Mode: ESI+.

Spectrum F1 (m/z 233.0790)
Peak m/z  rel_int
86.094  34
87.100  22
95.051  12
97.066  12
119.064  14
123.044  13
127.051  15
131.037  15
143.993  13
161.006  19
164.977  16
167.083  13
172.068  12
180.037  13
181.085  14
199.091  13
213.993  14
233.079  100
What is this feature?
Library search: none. Formula: undetermined. Neutral losses: H2S to 199.091. By mass alone: 97.066 C6H9O+. Elutes at 147 s.

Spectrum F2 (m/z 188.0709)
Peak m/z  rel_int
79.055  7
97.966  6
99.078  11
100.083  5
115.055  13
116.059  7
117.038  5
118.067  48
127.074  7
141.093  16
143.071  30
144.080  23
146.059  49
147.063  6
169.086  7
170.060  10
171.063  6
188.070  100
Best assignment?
Ion formula C11H10NO2+; adduct and structure open. Elutes at 148 s.

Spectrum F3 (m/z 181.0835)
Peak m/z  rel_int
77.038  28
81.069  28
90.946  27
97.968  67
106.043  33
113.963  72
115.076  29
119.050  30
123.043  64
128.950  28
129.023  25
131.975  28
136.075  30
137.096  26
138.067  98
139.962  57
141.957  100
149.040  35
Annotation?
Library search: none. Formula: undetermined. By mass alone: 115.076 C6H11O2+, 77.038 C6H5+. Elutes at 148 s.

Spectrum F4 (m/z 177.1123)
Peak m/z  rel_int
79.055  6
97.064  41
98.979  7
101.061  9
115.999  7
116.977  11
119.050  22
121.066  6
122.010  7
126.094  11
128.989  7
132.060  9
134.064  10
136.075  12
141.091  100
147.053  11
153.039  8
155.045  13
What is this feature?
Fragment formulas: 141.091 C8H13O2+, 97.064 C6H9O+, 79.055 C6H7+. Likely formula C8H16O4 ([M+H]+, ion C8H17O4+). Elutes at 151 s.

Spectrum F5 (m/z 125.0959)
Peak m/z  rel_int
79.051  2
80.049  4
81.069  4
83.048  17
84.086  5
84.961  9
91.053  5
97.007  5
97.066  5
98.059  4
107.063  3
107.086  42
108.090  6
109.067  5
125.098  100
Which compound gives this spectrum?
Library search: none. Formula: undetermined. Neutral losses: H2O to 107.086, C3H6 to 83.048. By mass alone: 107.086 C8H11+, 97.066 C6H9O+. Elutes at 153 s.

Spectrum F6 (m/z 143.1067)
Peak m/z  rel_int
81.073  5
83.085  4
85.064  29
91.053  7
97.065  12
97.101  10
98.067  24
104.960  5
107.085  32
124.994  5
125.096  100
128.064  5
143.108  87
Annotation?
Likely formula C8H14O2 ([M+H]+, ion C8H15O2+). This scan alone may not settle the call. Elutes at 155 s.

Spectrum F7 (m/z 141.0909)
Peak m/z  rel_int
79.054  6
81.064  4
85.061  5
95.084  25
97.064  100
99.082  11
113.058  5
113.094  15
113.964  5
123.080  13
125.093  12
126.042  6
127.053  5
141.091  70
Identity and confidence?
Ion formula C8H13O2+; adduct and structure open. This scan alone may not settle the call. Elutes at 157 s.

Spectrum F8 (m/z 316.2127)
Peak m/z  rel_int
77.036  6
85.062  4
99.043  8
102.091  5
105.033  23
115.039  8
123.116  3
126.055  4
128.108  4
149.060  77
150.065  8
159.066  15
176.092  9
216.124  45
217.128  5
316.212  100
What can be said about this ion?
Tentatively COC(=O)CCC(=O)OCCN1C(C)(C)CC(O)CC1(C)C or a related isomer (C16H29NO5, [M+H]+). Elutes at 157 s.
Ranked candidates for C16H29NO5 [M+H]+: COC(=O)CCC(=O)OCCN1C(C)(C)CC(O)CC1(C)C, p=0.41 | C=C(CC(=O)OC)OOCCN1C(C)(C)CC(O)CC1(C)C, p=0.07 | COC(=O)CCC(=O)OCCN1C(C)(C)CCC(O)C1(C)C, p=0.05 | other, p=0.47

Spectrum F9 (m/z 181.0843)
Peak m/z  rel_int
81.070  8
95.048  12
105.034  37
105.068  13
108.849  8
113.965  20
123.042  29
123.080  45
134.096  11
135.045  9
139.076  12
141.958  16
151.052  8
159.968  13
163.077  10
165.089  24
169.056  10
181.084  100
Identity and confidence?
Ion formula C8H14NaO3+; adduct and structure open. Another ion of the same compound would help confirm this. Elutes at 158 s.

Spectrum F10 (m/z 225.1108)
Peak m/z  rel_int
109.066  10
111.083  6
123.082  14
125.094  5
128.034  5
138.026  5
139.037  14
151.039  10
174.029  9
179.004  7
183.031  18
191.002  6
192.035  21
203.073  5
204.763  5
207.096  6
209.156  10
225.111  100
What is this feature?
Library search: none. Formula: undetermined. Elutes at 158 s.

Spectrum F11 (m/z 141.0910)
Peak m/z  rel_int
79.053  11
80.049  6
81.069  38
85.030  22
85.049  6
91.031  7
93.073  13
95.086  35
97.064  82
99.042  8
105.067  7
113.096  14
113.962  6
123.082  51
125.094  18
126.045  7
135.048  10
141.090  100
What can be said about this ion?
Ion formula C8H13O2+; adduct and structure open. This scan alone may not settle the call. Elutes at 158 s.

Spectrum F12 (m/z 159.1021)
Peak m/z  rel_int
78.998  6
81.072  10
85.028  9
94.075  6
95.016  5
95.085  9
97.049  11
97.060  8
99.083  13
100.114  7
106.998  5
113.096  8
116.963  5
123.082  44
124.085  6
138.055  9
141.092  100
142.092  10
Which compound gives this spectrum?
Ion formula C8H15O3+; adduct and structure open. This scan alone may not settle the call. Elutes at 159 s.

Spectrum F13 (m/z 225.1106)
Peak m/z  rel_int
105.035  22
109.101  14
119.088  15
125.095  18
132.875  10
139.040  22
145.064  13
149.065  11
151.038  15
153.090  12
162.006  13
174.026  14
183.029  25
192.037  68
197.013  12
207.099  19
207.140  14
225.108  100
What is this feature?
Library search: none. Formula: undetermined. Neutral losses: H2O to 207.099. Elutes at 159 s.

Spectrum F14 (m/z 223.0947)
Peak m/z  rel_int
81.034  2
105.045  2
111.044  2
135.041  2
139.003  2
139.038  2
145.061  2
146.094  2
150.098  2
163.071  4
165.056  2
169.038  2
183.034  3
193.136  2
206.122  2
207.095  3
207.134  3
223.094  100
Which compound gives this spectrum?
Tentative composition C10H16NaO4+. Elutes at 160 s.

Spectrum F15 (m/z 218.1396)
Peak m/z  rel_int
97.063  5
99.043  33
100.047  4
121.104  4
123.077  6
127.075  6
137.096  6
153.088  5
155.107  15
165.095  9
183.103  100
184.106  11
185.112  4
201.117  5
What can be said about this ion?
Likely formula C10H16O4 ([M+NH4]+, ion C10H20NO4+). This scan alone may not settle the call. Elutes at 160 s.
Ranked candidates for C10H16O4 [M+NH4]+: 6,9-dioxo-decanoic acid, CC(=O)CCC(=O)CCCCC(=O)O, p=0.16 | other, p=0.84

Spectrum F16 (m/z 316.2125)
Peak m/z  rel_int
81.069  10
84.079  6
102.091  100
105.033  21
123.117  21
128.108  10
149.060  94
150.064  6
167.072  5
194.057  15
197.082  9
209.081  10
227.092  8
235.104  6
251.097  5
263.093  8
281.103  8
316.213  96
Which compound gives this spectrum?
Tentative composition C16H30NO5+. This scan alone may not settle the call. Elutes at 160 s.
Ranked candidates: COC(=O)CCC(=O)OCCN1C(C)(C)CC(O)CC1(C)C as [M+H]+, p=0.32 | CCCCCC(=O)CCC1C(O)CC(=O)C1CCC(=O)O as [M+NH4]+, p=0.04 | C=C(CC(=O)OC)OOCCN1C(C)(C)CC(O)CC1(C)C as [M+H]+, p=0.03 | COC(=O)CCC(=O)OCCN1C(C)(C)CCC(O)C1(C)C as [M+H]+, p=0.03 | other, p=0.58

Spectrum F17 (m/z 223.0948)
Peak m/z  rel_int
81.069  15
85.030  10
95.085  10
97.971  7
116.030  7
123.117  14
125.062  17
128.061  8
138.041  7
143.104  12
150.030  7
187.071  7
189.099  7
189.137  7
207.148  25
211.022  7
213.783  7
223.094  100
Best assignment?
Tentative composition C10H16NaO4+. Elutes at 162 s.

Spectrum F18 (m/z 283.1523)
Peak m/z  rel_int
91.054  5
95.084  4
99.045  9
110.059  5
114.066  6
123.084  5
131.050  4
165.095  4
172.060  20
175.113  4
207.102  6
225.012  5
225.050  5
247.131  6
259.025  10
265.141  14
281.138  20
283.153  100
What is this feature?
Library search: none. Formula: undetermined. Neutral losses: H2O to 265.141, 2 H2O to 247.131. By mass alone: 99.045 C5H7O2+, 91.054 C7H7+. Possible markers: 91.054 (benzyl or tropylium). Elutes at 167 s.

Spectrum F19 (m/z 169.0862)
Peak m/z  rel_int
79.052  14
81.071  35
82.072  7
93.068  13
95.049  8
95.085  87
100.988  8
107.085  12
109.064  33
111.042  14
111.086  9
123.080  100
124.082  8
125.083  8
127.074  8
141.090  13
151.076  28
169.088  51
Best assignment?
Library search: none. Tentative formulas, best first: C9H13O3+ 0.94. If right, neutral C9H12O3, [M+H]+. Under C9H13O3+: fragment formulas: 123.080 C8H11O+, 109.064 C7H9O+, 95.085 C7H11+, 81.071 C6H9+. Neutral losses: H2O to 151.076, CH2O2 to 123.080, C2H4O2 to 109.064, C2H2O3 to 95.085. Elutes at 167 s.

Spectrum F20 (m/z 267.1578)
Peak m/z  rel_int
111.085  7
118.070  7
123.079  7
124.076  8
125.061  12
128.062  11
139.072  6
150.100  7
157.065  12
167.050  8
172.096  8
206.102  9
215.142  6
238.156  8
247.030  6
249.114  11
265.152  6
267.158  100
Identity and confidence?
Tentative composition C15H23O4+. This scan alone may not settle the call. Elutes at 168 s.

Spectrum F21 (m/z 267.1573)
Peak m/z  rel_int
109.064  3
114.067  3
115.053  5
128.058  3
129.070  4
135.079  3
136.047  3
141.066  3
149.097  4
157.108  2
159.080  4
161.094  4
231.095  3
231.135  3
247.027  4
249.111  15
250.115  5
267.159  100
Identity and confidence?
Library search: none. Formula: undetermined. Neutral losses: 2 H2O to 231.135. Elutes at 169 s.

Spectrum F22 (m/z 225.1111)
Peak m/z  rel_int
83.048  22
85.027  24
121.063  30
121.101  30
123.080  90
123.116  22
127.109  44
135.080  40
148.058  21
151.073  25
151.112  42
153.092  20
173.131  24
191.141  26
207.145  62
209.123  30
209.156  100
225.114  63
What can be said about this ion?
Tentative composition C12H17O4+. This spectrum alone may not be enough to confirm it. Much of the strong signal is not assigned to this ion. Elutes at 169 s.

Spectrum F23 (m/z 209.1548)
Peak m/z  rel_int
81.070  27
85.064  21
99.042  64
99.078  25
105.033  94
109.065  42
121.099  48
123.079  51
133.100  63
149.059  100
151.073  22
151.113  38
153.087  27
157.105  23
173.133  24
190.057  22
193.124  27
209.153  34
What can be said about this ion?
Main product ions: 133.100 C10H13+, 123.079 C8H11O+, 109.065 C7H9O+, 105.033 C7H5O+. Tentative composition C13H21O2+. Much of the strong signal is not assigned to this ion. Elutes at 169 s.

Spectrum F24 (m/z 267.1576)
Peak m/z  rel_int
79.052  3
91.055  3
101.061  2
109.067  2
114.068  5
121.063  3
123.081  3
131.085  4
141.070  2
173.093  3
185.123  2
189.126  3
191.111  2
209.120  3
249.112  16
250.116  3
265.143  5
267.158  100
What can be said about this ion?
Tentative composition C15H23O4+. This scan alone may not settle the call. Elutes at 170 s.

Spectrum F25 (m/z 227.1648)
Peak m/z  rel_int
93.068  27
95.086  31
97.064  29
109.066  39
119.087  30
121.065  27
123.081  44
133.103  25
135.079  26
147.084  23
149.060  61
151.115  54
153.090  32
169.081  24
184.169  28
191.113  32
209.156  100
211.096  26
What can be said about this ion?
Ion formula C13H23O3+; adduct and structure open. Elutes at 170 s.

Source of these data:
Species: Homo sapiens
Acquired on: maXis
Material: stool
Recent antibiotic use: <1 week
Extract: ethanol extraction
Title: CMI - UVA Fecal Metabolomics 10.11.2018
